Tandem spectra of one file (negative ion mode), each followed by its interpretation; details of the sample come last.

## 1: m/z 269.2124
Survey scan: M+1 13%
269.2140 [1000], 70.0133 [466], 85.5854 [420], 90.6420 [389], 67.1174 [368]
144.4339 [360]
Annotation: Ion formula C16H29O3-; adduct and structure open. May be an in-source fragment. Much of the strong signal is not assigned to this ion. tR 636 s. CE 77.

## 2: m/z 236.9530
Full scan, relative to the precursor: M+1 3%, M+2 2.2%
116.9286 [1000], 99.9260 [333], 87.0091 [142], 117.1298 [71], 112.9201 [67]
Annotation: Likely inorganic or metal-containing ion. A better scan would help confirm this. tR 633 s. CE 77.

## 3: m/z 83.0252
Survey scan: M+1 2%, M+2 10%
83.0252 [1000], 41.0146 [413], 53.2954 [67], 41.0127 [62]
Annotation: Ion formula C3H3N2O-; adduct and structure open. tR 634 s. CE 77.

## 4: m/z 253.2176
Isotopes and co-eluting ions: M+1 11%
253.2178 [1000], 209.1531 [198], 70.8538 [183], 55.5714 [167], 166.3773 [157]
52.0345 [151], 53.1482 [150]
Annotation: Ion formula C16H29O2-; adduct and structure open. A better scan would help confirm this. tR 635 s. CE 77.

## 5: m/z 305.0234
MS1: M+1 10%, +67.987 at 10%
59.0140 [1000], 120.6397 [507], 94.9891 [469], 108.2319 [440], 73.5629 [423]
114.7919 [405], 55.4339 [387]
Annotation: Likely salt cluster ion: C8H12O8Na3-. A better scan would help confirm this. tR 635 s. CE 77.

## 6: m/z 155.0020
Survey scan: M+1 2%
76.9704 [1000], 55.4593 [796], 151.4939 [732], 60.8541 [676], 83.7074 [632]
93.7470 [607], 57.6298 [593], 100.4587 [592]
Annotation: Tentative composition C3H7O5S-. A better scan would help confirm this. Much of the strong signal is not assigned to this ion. tR 634 s. CE 77.

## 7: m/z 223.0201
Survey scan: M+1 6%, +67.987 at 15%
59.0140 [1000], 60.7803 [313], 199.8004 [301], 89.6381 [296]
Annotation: Likely salt cluster ion: C6H9O6Na2-. A better scan would help confirm this. tR 635 s. CE 77.

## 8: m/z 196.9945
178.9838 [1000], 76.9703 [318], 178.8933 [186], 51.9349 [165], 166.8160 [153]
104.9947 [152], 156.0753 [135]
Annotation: Tentative composition C5H9O4S2-. A better scan would help confirm this. tR 635 s. CE 77.
Ranked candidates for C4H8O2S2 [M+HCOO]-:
1,2-dithiane-4,5-diol, OC1CSSCC1O 20%
something else 80%
Peaks:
76.9703 CHO2S-
178.9838 C5H7O3S2- (loss of H2O)

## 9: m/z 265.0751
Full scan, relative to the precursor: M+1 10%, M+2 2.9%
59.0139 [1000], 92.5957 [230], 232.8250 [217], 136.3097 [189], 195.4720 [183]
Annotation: Ion C10H17O6S-, likely [M-H]- of C10H18O6S; structure open. A better scan would help confirm this. tR 636 s. CE 77.
Peaks:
59.0139 C2H3O2-

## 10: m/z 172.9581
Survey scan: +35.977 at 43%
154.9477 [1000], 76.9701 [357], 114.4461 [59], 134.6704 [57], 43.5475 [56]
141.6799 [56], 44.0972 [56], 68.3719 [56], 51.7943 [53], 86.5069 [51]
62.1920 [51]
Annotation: Tentative composition C2H5O5S2-. A better scan would help confirm this. tR 633 s. CE 77.
Peaks:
76.9701 CHO2S- (loss of CH4O3S)
154.9477 C2H3O4S2- (loss of H2O)

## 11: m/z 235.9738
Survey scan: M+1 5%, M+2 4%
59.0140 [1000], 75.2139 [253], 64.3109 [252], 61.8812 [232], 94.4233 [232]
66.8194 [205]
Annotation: Likely inorganic or metal-containing ion. A better scan would help confirm this. tR 635 s. CE 77.

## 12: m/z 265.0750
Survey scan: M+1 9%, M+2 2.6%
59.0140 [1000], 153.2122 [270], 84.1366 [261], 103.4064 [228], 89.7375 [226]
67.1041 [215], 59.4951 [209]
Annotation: Tentative composition C10H17O6S-. A better scan would help confirm this. Much of the strong signal is not assigned to this ion. tR 633 s. CE 77.

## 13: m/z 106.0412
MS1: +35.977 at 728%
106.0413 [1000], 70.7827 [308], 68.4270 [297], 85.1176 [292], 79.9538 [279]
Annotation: Ion formula C5H4N3-; adduct and structure open. A better scan would help confirm this. Much of the strong signal is not assigned to this ion. tR 633 s. CE 77.

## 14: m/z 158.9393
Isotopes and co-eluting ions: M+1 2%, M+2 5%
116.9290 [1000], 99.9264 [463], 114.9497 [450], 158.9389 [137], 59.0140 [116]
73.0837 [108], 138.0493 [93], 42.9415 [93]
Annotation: Likely inorganic or metal-containing ion. tR 634 s. CE 77.

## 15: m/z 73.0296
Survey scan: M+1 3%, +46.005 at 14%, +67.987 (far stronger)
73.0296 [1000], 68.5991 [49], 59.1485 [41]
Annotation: Ion formula C3H5O2-; adduct and structure open. A better scan would help confirm this. tR 633 s. CE 77.

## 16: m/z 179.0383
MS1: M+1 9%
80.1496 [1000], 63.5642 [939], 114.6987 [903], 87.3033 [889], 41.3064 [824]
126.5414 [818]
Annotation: Tentative composition C6H11O4S-. A better scan would help confirm this. Much of the strong signal is not assigned to this ion. tR 634 s. CE 77.

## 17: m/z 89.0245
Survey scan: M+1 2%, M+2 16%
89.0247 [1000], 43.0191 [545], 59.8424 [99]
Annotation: Ion formula C3H5O3-; adduct and structure open. A better scan would help confirm this. tR 634 s. CE 77.
Peaks:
43.0191 C2H3O- (loss of CH2O2)
89.0247 C3H5O3- precursor

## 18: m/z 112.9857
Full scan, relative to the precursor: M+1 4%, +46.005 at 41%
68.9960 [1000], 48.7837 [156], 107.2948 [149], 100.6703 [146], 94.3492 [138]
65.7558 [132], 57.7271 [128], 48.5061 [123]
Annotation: Ion C2F3O2-, likely [M-H]- of C2HF3O2; structure open. A better scan would help confirm this. tR 632 s. CE 77.
Ranked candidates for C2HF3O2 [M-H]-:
Trifluoroacetic acid, O=C(O)C(F)(F)F 27%
2,2-difluoro-2-hydroxyacetyl fluoride, O=C(F)C(O)(F)F 4%
something else 69%
Peaks:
68.9960 CF3- (loss of CO2)

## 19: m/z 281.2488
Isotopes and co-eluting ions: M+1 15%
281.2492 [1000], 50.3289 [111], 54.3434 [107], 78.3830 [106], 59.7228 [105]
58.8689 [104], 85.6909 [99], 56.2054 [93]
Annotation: Ion formula C18H33O2-; adduct and structure open. A better scan would help confirm this. tR 635 s. CE 77.

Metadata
Mass spectrometer: Thermo Orbitrap Exploris 240
Sample: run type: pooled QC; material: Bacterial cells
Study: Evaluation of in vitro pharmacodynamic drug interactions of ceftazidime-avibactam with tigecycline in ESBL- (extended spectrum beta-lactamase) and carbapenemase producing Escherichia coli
